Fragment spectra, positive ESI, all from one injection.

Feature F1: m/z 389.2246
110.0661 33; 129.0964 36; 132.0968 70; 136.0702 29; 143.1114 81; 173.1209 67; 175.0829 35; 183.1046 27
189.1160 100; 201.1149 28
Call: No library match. No confident formula. RT = 2.5 min

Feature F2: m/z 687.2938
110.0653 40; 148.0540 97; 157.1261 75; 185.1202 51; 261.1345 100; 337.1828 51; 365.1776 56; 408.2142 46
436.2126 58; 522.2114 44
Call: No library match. Tentative formulas, best first: C39H42F3N4O2S+ (96% of fragment height). RT = 2.5 min

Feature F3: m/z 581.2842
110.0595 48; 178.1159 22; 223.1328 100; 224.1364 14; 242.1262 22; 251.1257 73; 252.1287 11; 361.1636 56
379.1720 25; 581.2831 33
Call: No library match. Tentative formulas, best first: C32H41N2O8+ (95% of fragment height). RT = 2.5 min

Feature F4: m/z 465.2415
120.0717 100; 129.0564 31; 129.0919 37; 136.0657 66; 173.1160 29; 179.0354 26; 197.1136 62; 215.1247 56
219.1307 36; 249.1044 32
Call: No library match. No confident formula. RT = 2.6 min

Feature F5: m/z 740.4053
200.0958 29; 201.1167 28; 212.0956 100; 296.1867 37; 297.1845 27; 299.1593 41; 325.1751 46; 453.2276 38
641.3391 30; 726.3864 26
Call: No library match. No confident formula. RT = 2.9 min

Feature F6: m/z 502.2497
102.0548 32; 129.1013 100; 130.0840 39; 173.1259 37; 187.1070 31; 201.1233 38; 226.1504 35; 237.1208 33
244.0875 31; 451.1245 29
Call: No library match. No confident formula. Low-mass fragments fit 102.0548 C4H8NO2+. RT = 2.3 min

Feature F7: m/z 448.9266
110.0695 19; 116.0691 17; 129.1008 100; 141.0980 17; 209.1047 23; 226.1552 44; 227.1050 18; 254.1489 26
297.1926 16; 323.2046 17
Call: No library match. No confident formula. Low-mass fragments fit 116.0691 C5H10NO2+. RT = 2.2 min

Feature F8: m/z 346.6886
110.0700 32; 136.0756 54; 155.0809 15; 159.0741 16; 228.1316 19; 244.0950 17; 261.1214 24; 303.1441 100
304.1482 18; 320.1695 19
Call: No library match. No confident formula. RT = 2.2 min

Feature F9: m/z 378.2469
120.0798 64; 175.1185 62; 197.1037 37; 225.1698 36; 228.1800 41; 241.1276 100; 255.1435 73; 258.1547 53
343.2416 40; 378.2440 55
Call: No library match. No confident formula. Low-mass fragments fit 120.0798 C8H10N+. RT = 2.3 min

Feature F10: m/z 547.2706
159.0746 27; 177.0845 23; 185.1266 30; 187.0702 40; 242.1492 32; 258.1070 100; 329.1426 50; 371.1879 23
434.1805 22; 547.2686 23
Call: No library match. No confident formula. RT = 0.6 min

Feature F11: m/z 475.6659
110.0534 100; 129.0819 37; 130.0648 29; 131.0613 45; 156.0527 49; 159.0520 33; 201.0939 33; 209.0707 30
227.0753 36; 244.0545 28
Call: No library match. No confident formula. Low-mass fragments fit 130.0648 C9H8N+. RT = 2.4 min

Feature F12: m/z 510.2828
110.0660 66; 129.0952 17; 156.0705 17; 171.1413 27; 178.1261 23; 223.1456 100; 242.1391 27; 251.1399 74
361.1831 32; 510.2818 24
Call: Ion formula probably C23H45NO9P+. The call may need more than this one scan. RT = 2.5 min.
Peaks: m/z 242.1391 C12H20NO4+ | m/z 510.2818 C23H45NO9P+ (precursor)

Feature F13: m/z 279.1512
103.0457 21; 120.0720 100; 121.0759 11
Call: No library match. Tentative formulas, best first: C15H23N2OS+ (59% of fragment height). RT = 2.6 min

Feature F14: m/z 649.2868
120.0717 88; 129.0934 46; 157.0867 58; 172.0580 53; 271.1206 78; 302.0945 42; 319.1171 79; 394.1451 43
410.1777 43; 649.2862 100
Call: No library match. Tentative formulas, best first: C40H42FN2O3S+ (100% of fragment height). RT = 2.6 min

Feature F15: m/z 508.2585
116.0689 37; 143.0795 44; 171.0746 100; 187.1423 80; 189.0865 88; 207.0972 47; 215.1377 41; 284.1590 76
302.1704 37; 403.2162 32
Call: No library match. No confident formula. Low-mass fragments fit 116.0689 C5H10NO2+. RT = 0.6 min

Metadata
Species: Homo sapiens
MS platform: maXis
Sample: material: gastrointestinal mucosal biopsy or stool; method: organic extract, maXis
Data set: Human dataset
